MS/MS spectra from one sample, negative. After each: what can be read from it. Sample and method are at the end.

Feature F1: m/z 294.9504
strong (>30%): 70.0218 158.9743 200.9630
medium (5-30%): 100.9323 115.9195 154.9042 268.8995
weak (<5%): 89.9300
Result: Reads as inorganic or metal-containing ion. tR 25.8 min. Collision energy 21.5.

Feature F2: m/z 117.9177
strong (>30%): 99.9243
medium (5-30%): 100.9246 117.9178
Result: Reads as inorganic or metal-containing ion. This scan alone may not settle the call. The spectrum may be mixed. tR 25.8 min. Collision energy 21.5.

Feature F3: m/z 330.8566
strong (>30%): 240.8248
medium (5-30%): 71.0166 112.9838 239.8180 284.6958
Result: Reads as inorganic or metal-containing ion. This scan alone may not settle the call. tR 25.8 min. Collision energy 21.5.

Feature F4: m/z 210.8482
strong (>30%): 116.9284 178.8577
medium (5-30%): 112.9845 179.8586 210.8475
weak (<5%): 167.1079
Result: Reads as inorganic or metal-containing ion. The spectrum may be mixed. tR 25.8 min. Collision energy 21.5.

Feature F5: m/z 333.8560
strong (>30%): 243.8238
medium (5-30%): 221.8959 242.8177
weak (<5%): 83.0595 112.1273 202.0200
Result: Reads as inorganic or metal-containing ion. tR 25.7 min. Collision energy 21.5.

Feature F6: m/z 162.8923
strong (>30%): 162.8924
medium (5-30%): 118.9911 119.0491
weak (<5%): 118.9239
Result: Reads as inorganic or metal-containing ion. This scan alone may not settle the call. tR 25.8 min. Collision energy 21.5.

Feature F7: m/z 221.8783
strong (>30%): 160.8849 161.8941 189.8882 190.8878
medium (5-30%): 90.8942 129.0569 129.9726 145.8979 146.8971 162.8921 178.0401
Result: Reads as inorganic or metal-containing ion. tR 25.8 min. Collision energy 21.5.

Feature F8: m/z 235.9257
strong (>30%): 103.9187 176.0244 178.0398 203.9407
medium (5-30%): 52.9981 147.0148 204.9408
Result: Reads as inorganic or metal-containing ion. This scan alone may not settle the call. tR 25.8 min. Collision energy 21.5.

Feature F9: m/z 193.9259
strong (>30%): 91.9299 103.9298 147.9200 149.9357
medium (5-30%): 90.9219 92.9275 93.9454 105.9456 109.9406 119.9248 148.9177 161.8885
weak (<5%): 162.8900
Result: Reads as inorganic or metal-containing ion. tR 25.8 min. Collision energy 21.5.

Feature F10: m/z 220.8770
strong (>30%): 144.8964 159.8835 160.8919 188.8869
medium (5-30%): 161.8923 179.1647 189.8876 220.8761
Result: Reads as inorganic or metal-containing ion. tR 25.7 min. Collision energy 21.5.

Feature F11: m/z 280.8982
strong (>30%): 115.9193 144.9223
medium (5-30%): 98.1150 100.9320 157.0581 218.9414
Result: Reads as inorganic or metal-containing ion. tR 25.8 min. Collision energy 21.5.

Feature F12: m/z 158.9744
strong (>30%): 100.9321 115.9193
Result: Reads as inorganic or metal-containing ion. tR 25.8 min. Collision energy 21.5.

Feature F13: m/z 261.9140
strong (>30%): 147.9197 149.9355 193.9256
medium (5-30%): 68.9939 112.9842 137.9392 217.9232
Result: Reads as inorganic or metal-containing ion. tR 25.8 min. Collision energy 21.5.

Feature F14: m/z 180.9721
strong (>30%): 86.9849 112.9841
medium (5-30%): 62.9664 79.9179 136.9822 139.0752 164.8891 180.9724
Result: Reads as inorganic or metal-containing ion. tR 25.7 min. Collision energy 21.5.

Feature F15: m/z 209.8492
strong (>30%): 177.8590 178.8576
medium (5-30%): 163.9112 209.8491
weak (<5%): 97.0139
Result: Reads as inorganic or metal-containing ion. This scan alone may not settle the call. tR 25.8 min. Collision energy 21.5.

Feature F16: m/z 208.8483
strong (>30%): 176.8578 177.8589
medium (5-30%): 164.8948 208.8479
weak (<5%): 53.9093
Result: Reads as inorganic or metal-containing ion. tR 25.8 min. Collision energy 21.5.

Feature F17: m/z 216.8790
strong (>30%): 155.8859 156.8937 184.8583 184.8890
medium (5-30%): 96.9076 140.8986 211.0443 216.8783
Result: Reads as inorganic or metal-containing ion. tR 25.7 min. Collision energy 21.5.

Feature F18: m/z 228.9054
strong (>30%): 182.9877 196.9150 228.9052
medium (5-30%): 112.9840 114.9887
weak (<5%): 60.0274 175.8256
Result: Reads as inorganic or metal-containing ion. The spectrum may be mixed. tR 25.8 min. Collision energy 21.5.

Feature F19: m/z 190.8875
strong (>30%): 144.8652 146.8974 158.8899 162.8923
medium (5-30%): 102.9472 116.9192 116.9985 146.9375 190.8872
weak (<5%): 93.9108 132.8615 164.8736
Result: Reads as inorganic or metal-containing ion. The spectrum may be mixed. tR 25.7 min. Collision energy 21.5.

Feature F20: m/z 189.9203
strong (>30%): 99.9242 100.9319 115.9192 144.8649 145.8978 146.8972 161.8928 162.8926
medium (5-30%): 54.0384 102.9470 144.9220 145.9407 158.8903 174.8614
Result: Reads as inorganic or metal-containing ion. tR 25.8 min. Collision energy 21.5.

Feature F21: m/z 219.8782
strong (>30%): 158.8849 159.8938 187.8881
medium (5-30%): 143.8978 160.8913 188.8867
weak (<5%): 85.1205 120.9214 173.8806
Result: Reads as inorganic or metal-containing ion. tR 25.7 min. Collision energy 21.5.

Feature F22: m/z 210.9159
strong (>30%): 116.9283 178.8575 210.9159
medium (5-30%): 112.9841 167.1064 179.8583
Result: Reads as inorganic or metal-containing ion. The spectrum may be mixed. tR 25.8 min. Collision energy 21.5.

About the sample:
Sample origin: Solanum lycopersicum
Acquired on: Thermo Q Exactive Plus Orbitrap
Run details: treatment: hypoxia (48 h waterlogging); extract: isopropanol/chloroform/methanol lipid extraction; strain: Moneymaker; material: roots; method: C30 reversed phase, negative mode; chromatography: Reversed phase; Thermo Accucore C30 (150 x 2.1mm,2.6um)
Title: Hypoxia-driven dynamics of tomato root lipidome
